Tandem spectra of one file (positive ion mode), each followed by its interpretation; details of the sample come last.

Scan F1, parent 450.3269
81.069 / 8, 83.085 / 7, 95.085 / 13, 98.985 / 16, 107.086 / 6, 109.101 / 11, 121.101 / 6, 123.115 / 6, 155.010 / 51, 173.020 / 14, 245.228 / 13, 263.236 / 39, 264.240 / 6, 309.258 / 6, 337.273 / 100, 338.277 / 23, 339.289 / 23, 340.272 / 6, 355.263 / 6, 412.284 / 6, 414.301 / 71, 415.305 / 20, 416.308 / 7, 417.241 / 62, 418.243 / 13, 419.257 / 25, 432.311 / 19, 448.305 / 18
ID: Tentatively Glycoursodeoxycholic acid, CC(CCC(=O)NCC(=O)O)C1CCC2C3C(O)CC4CC(O)CCC4(C)C3CCC12C or a related isomer (C26H43NO5, [M+H]+). tR 300 s. Collision energy 20.
Ranked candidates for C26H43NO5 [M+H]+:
- Glycoursodeoxycholic acid, CC(CCC(=O)NCC(=O)O)C1CCC2C3C(O)CC4CC(O)CCC4(C)C3CCC12C 7%
- glycodeoxycholic acid, CC(CCC(=O)NCC(=O)O)C1CCC2C3CCC4CC(O)CCC4(C)C3CC(O)C12C 7%
- none of these 86%
Peak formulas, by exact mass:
- 81.069 = C6H9+
- 83.085 = C6H11+
- 95.085 = C7H11+
- 107.086 = C8H11+
- 109.101 = C8H13+
- 121.101 = C9H13+
- 123.115 = C9H15+
- 245.228 = C18H29+
- 263.236 = C18H31O+
- 309.258 = C23H33+
- 337.273 = C21H37O3+
- 339.289 = C21H39O3+
- 355.263 = C24H35O2+ loss of C2H9NO3
- 414.301 = C26H40NO3+ loss of 2 H2O
- 432.311 = C26H42NO4+ loss of H2O

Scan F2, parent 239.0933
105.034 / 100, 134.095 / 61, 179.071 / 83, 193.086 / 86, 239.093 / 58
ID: C12H15O5+; most likely C12H14O5 as [M+H]+. No structure assigned. tR 318 s. Collision energy 20.
Peak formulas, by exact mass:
- 105.034 = C7H5O+
- 179.071 = C10H11O3+ loss of C2H4O2
- 193.086 = C11H13O3+ loss of CH2O2
- 239.093 = precursor

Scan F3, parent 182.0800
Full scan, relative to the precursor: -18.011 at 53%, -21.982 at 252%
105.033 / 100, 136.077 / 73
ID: C7H13NNaO3+; most likely C7H13NO3 as [M+Na]+. No structure assigned. This ion alone may not settle the call. tR 299 s. Collision energy 20.
Peak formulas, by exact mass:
- 105.033 = C7H5O+ loss of H8NNaO2

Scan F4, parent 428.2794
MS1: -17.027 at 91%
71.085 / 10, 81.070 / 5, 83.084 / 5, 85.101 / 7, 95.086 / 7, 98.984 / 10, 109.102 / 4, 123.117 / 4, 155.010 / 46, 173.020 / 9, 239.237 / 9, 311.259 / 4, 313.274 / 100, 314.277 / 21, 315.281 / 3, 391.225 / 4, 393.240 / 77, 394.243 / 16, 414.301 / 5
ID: Composition C19H43NO7P+; not identified further. Likely class: Glycerophospholipids. tR 251 s. Collision energy 20.
Peak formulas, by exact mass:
- 71.085 = C5H11+
- 81.070 = C6H9+
- 83.084 = C6H11+
- 85.101 = C6H13+
- 95.086 = C7H11+
- 98.984 = H4O4P+
- 109.102 = C8H13+
- 123.117 = C9H15+
- 155.010 = C3H8O5P+
- 173.020 = C3H10O6P+
- 239.237 = C16H31O+
- 393.240 = C19H38O6P+ loss of H2O + NH3

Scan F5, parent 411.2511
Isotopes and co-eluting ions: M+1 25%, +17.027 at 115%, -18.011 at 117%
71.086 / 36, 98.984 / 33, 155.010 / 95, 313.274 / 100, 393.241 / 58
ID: Likely the lipid LPA 16:0 (C19H39O7P, [M+H]+). tR 275 s. Collision energy 20.
Peak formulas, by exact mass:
- 71.086 = C5H11+
- 98.984 = H4O4P+
- 155.010 = C3H8O5P+
- 313.274 = C19H37O3+ loss of H3PO4
- 393.241 = C19H38O6P+ loss of H2O

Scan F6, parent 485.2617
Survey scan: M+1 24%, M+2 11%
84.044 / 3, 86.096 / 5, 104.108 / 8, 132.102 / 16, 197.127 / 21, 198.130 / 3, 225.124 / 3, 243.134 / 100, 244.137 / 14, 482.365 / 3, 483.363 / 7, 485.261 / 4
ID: Best ion formula, uncertain: C22H37N4O8+. tR 324 s. Collision energy 20.
Peak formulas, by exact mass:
- 86.096 = C5H12N+
- 104.108 = C5H14NO+
- 132.102 = C6H14NO2+
- 197.127 = C10H17N2O2+
- 243.134 = C11H19N2O4+
- 485.261 = precursor

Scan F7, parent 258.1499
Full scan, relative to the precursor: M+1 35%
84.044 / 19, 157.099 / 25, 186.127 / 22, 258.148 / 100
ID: Composition C16H20NO2+; not identified further. A better scan would help confirm this. tR 249 s. Collision energy 20.
Peak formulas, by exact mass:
- 84.044 = C4H6NO+
- 157.099 = C12H13+
- 186.127 = C13H16N+ loss of C3H4O2
- 258.148 = precursor

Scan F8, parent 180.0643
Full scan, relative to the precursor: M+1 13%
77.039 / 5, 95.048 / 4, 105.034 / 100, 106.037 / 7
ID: Composition C9H10NO3+; not identified further. Likely class: Benzene and substituted derivatives. A better scan would help confirm this. tR 315 s. Collision energy 20.
Peak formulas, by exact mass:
- 77.039 = C6H5+
- 95.048 = C6H7O+ loss of C3H3NO2
- 105.034 = C7H5O+ loss of C2H5NO2

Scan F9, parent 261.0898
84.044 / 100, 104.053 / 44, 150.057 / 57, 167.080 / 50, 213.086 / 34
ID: Likely PyroGlu-Met, CSCCC(NC(=O)C1CCC(=O)N1)C(=O)O or a close isomer (C10H16N2O4S, [M+H]+). Likely class: Carboxylic acids and derivatives. tR 336 s. Collision energy 20.
Ranked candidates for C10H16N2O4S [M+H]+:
- PyroGlu-Met, CSCCC(NC(=O)C1CCC(=O)N1)C(=O)O 76%
- none of these 24%
Peak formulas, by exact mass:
- 84.044 = C4H6NO+
- 104.053 = C4H10NS+
- 150.057 = C5H12NO2S+
- 167.080 = C8H11N2O2+ loss of C2H6O2S
- 213.086 = C9H13N2O4+ loss of CH4S

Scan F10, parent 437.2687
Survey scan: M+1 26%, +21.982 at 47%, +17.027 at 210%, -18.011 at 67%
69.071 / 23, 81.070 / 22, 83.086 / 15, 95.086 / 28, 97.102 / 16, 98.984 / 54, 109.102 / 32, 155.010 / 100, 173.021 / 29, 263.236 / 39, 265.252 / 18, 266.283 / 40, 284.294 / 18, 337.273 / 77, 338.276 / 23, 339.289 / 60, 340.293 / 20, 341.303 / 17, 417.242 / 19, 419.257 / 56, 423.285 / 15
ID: C21H42O7P+; most likely C21H41O7P as [M+H]+. No structure assigned. Likely class: Glycerophospholipids. tR 348 s. Collision energy 20.
Peak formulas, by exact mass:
- 69.071 = C5H9+
- 81.070 = C6H9+
- 83.086 = C6H11+
- 95.086 = C7H11+
- 97.102 = C7H13+
- 98.984 = H4O4P+
- 109.102 = C8H13+
- 155.010 = C3H8O5P+
- 173.021 = C3H10O6P+
- 263.236 = C18H31O+
- 265.252 = C18H33O+
- 337.273 = C21H37O3+ loss of H5O4P
- 339.289 = C21H39O3+ loss of H3PO4
- 341.303 = C21H41O3+ loss of HO4P
- 419.257 = C21H40O6P+ loss of H2O

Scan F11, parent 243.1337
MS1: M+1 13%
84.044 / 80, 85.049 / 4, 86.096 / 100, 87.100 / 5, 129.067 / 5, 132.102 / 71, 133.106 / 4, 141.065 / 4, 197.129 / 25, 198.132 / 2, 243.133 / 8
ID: C11H19N2O4+; most likely C11H18N2O4 as [M+H]+. No structure assigned. Likely class: Carboxylic acids and derivatives. tR 323 s. Collision energy 20.
Ranked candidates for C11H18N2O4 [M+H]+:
- Pyroglutamylleucine, CC(C)CC(NC(=O)C1CCC(=O)N1)C(=O)O 26%
- none of these 74%
Peak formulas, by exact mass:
- 84.044 = C4H6NO+
- 86.096 = C5H12N+
- 129.067 = C5H9N2O2+
- 132.102 = C6H14NO2+
- 141.065 = C6H9N2O2+
- 197.129 = C10H17N2O2+ loss of CH2O2
- 243.133 = precursor

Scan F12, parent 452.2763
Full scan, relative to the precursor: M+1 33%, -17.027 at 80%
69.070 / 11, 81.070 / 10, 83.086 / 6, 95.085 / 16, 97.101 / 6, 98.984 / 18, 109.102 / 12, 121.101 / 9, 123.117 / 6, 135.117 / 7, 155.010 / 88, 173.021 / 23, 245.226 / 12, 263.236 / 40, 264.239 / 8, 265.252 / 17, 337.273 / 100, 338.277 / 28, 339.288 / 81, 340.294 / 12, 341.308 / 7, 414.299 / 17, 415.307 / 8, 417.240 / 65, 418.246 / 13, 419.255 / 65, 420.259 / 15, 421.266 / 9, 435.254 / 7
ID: Best ion formula, uncertain: C21H43NO7P+. This ion alone may not settle the call. tR 273 s. Collision energy 20.
Peak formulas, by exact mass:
- 69.070 = C5H9+
- 81.070 = C6H9+
- 83.086 = C6H11+
- 95.085 = C7H11+
- 97.101 = C7H13+
- 98.984 = H4O4P+
- 109.102 = C8H13+
- 121.101 = C9H13+
- 123.117 = C9H15+
- 135.117 = C10H15+
- 155.010 = C3H8O5P+
- 173.021 = C3H10O6P+
- 245.226 = C18H29+
- 263.236 = C18H31O+
- 265.252 = C18H33O+
- 417.240 = C21H38O6P+ loss of H2O + NH3
- 435.254 = C21H40O7P+ loss of NH3

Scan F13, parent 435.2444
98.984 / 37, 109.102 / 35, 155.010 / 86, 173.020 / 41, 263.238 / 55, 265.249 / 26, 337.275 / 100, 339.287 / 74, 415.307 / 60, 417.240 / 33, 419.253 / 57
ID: Tentatively the lipid LPA 18:2 (C21H39O7P, [M+H]+). tR 288 s. Collision energy 20.
Peak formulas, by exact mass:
- 98.984 = H4O4P+
- 109.102 = C8H13+
- 155.010 = C3H8O5P+
- 173.020 = C3H10O6P+
- 263.238 = C18H31O+
- 265.249 = C18H33O+
- 337.275 = C21H37O3+ loss of H3PO4
- 339.287 = C21H39O3+ loss of HO4P
- 417.240 = C21H38O6P+ loss of H2O

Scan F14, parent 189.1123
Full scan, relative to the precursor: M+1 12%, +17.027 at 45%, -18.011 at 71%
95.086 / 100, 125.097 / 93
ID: [M+H]+ of C9H16O4; best candidate, uncertain: Azelaic acid, O=C(O)CCCCCCCC(=O)O. Likely class: Fatty Acyls. This ion alone may not settle the call. tR 294 s. Collision energy 20.
Peak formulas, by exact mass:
- 95.086 = C7H11+ loss of C2H6O4
- 125.097 = C8H13O+ loss of CH2O2 + H2O

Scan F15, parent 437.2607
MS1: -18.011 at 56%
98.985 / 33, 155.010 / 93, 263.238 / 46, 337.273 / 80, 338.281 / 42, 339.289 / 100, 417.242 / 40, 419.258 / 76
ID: Tentatively the lipid LPA 18:1 (C21H41O7P, [M+H]+). tR 276 s. Collision energy 20.
Peak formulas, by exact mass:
- 98.985 = H4O4P+
- 155.010 = C3H8O5P+
- 263.238 = C18H31O+
- 337.273 = C21H37O3+ loss of H5O4P
- 339.289 = C21H39O3+ loss of H3PO4
- 419.258 = C21H40O6P+ loss of H2O

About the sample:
Organism or sample type: Homo sapiens
Mass spectrometer: Bruker Impact II QqTOF
Study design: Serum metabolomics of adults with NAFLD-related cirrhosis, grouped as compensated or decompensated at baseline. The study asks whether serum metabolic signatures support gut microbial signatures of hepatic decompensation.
Run details: clinical group: compensated NAFLD-related cirrhosis; material: serum; method: HILIC; SeQuant ZIC-pHILIC Column; Bruker Impact II QqTOF; chromatography: HILIC; SeQuant ZIC-pHILIC Column
Study: Cirrhosis-related metabolomics study
